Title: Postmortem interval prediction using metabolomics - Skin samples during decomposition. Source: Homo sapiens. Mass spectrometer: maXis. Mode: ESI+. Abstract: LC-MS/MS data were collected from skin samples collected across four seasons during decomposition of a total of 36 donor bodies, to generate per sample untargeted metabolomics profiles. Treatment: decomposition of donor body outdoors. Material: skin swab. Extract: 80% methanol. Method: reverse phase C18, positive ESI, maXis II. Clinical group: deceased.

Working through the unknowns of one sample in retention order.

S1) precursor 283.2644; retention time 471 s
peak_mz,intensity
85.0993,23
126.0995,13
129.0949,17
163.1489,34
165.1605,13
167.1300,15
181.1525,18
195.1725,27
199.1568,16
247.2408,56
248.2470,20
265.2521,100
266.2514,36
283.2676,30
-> Tentative composition C18H35O2+. Some main peaks are unassigned, so the spectrum may be mixed.

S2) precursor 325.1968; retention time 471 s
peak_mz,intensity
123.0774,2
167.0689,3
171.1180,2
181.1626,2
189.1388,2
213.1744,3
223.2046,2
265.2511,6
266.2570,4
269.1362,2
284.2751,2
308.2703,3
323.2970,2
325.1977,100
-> Losses from the precursor: C4H8 to 269.1362.

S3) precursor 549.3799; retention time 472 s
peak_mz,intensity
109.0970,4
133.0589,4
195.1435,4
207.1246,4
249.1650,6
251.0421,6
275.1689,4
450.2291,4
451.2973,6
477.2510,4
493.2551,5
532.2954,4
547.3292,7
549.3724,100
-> Ion formula C30H54NaO7+; adduct and structure open. This ion alone may not settle the call.

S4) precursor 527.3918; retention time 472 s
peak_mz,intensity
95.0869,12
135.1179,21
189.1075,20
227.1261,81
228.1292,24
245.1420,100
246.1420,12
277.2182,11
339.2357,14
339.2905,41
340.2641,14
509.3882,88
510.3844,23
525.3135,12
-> Ion formula C30H55O7+; adduct and structure open. Confidence 0.98.
Fragment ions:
  m/z 95.0869 C7H11+
  m/z 135.1179 C10H15+
  m/z 227.1261 C12H19O4+
  m/z 277.2182 C18H29O2+
  m/z 339.2357 C16H35O7+
  m/z 339.2905 C21H39O3+
  m/z 509.3882 C30H53O6+

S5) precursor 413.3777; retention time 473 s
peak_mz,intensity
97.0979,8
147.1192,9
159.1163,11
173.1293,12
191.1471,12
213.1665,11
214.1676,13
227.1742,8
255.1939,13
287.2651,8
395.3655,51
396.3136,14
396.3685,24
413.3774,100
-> Tentative composition C29H49O+.

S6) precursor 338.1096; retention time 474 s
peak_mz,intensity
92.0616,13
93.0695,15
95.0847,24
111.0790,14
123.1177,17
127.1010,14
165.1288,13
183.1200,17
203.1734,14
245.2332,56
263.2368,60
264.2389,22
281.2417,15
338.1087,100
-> Fragments with one fitting formula: 123.1177 C9H15+.

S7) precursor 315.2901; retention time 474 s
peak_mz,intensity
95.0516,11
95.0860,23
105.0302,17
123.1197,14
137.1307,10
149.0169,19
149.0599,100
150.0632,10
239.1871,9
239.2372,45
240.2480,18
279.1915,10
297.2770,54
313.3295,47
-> Likely formula C19H38O3 ([M+H]+, ion C19H39O3+).

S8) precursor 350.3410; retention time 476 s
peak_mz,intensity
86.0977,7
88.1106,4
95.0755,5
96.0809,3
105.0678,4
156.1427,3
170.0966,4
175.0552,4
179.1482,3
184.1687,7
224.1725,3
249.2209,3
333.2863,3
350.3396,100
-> Tentative composition C23H44NO+. A better scan would help confirm this.

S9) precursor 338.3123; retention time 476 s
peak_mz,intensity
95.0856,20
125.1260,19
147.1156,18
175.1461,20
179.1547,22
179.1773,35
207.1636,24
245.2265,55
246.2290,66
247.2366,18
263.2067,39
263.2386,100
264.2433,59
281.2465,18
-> Unknown.

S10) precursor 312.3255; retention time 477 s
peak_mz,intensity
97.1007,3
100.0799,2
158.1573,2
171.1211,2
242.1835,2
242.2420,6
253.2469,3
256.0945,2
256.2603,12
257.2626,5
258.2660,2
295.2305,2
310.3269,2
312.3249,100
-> Tentative composition C20H42NO+.

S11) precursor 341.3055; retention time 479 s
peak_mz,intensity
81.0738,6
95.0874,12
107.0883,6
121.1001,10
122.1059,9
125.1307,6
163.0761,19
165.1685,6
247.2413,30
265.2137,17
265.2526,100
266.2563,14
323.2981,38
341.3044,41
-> Likely formula C21H40O3 ([M+H]+, ion C21H41O3+). Confidence 0.89.
Fragment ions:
  m/z 121.1001 C9H13+
  m/z 247.2413 C18H31+
  m/z 265.2526 C18H33O+
  m/z 323.2981 C21H39O2+
  m/z 341.3044 C21H41O3+ (precursor)

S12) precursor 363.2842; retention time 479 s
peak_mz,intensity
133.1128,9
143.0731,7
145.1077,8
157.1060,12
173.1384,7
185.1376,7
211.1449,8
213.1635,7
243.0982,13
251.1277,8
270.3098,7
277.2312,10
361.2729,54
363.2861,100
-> Tentative composition C21H40NaO3+. This ion alone may not settle the call.

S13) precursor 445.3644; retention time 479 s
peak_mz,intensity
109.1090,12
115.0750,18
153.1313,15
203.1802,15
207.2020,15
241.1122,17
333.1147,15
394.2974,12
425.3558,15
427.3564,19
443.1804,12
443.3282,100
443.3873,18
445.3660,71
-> Tentative composition C29H49O3+. A better scan would help confirm this. Some main peaks are unassigned, so the spectrum may be mixed.

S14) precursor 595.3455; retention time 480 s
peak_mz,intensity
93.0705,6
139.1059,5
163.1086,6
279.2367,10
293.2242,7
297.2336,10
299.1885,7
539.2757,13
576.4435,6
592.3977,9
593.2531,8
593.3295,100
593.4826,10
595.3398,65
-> Tentative composition C30H52NaO10+. This ion alone may not settle the call.

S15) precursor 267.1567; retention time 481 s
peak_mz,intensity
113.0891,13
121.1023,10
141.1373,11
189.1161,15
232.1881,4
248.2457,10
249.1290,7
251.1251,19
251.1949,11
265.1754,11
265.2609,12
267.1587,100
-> Tentative composition C15H23O4+. A better scan would help confirm this.

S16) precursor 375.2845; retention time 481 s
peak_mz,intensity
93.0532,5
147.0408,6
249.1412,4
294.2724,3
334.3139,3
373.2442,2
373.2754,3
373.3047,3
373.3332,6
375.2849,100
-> Tentative composition C22H40NaO3+. This ion alone may not settle the call.

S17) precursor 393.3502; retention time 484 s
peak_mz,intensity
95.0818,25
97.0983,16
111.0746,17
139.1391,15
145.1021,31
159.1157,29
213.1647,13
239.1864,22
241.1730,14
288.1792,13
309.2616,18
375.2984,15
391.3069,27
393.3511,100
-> Tentative composition C29H45+. A better scan would help confirm this. Some main peaks are unassigned, so the spectrum may be mixed.

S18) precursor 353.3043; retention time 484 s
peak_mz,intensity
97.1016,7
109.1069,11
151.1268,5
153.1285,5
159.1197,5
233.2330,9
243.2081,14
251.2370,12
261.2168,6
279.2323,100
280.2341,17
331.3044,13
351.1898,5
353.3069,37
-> Tentative composition C22H41O3+. Confidence 0.60.
Fragment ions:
  m/z 97.1016 C7H13+
  m/z 153.1285 C10H17O+
  m/z 251.2370 C17H31O+
  m/z 279.2323 C18H31O2+
  m/z 353.3069 C22H41O3+ (precursor)
Candidates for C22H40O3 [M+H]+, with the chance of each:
  tert-butyl 9-oxooctadec-10-enoate, CCCCCCCC=CC(=O)CCCCCCCC(=O)OC(C)(C)C 10%
  1-(1-butoxyethoxy)-14-methylbicyclo[9.4.0]pentadecan-12-one, CCCCOC(C)OC12CCCCCCCCCC1C(=O)CC(C)C2 4%
  other 86%

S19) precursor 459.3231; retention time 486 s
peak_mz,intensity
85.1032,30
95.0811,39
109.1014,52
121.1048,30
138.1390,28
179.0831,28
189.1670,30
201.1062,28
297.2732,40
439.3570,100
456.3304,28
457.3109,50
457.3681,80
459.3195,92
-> Losses from the precursor: C6H10O5 to 297.2732.

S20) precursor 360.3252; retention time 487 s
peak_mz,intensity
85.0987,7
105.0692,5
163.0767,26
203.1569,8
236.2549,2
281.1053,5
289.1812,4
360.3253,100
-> Ion formula C24H42NO+; adduct and structure open. A better scan would help confirm this.

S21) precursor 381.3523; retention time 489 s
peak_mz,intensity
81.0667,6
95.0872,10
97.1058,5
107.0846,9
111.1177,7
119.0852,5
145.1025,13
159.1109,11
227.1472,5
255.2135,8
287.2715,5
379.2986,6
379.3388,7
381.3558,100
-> Tentative composition C28H45+. A better scan would help confirm this.

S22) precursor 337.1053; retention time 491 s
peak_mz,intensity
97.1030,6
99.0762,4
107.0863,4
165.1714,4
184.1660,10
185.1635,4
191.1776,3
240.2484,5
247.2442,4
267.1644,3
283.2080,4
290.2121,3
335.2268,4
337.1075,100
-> Tentative composition C18H18NaO5+. This ion alone may not settle the call.

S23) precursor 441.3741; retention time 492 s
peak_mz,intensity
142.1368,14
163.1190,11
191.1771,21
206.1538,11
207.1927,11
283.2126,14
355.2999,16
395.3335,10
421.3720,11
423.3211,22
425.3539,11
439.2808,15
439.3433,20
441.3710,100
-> Tentative composition C30H49O2+. A better scan would help confirm this. Some main peaks are unassigned, so the spectrum may be mixed.

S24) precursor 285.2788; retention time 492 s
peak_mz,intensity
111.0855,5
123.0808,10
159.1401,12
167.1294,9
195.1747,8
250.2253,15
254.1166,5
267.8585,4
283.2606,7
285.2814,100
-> Tentative composition C18H37O2+. A better scan would help confirm this.

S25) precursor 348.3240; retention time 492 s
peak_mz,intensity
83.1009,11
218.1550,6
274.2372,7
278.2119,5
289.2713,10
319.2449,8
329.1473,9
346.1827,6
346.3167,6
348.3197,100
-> Tentative composition C21H43NNaO+. This ion alone may not settle the call.

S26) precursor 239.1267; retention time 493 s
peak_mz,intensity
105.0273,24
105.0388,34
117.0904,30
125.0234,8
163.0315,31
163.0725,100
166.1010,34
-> Tentative composition C13H19O4+. A better scan would help confirm this. Some main peaks are unassigned, so the spectrum may be mixed.

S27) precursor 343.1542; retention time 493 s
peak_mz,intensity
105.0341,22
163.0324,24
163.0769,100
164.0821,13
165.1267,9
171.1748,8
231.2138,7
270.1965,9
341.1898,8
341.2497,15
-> Likely Di(propylene glycol) dibenzoate, CC(COCC(C)OC(=O)c1ccccc1)OC(=O)c1ccccc1 (C20H22O5, [M+H]+). A better scan would help confirm this. Confidence 0.76.
Fragment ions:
  m/z 105.0341 C7H5O+ benzoyl
  m/z 163.0769 C10H11O2+ from *CC(C)OC(=O)c1ccccc1
  m/z 165.1267 C11H17O+
Candidates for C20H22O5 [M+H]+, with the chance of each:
  Di(propylene glycol) dibenzoate, CC(COCC(C)OC(=O)c1ccccc1)OC(=O)c1ccccc1 76%
  3-(3-benzoyloxypropoxy)propyl benzoate, O=C(OCCCOCCCOC(=O)c1ccccc1)c1ccccc1 6%
  2-(2-benzoyloxypropoxy)propyl benzoate, CC(COC(=O)c1ccccc1)OCC(C)OC(=O)c1ccccc1 6%
  other 12%

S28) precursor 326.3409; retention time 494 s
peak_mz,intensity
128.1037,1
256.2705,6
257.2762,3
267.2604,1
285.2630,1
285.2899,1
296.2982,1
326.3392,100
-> Ion formula C21H44NO+; adduct and structure open. A better scan would help confirm this.

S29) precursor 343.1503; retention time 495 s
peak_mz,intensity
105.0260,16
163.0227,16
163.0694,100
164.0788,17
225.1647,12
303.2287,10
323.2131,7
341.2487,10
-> Tentative composition C20H23O5+. A better scan would help confirm this. Some main peaks are unassigned, so the spectrum may be mixed.
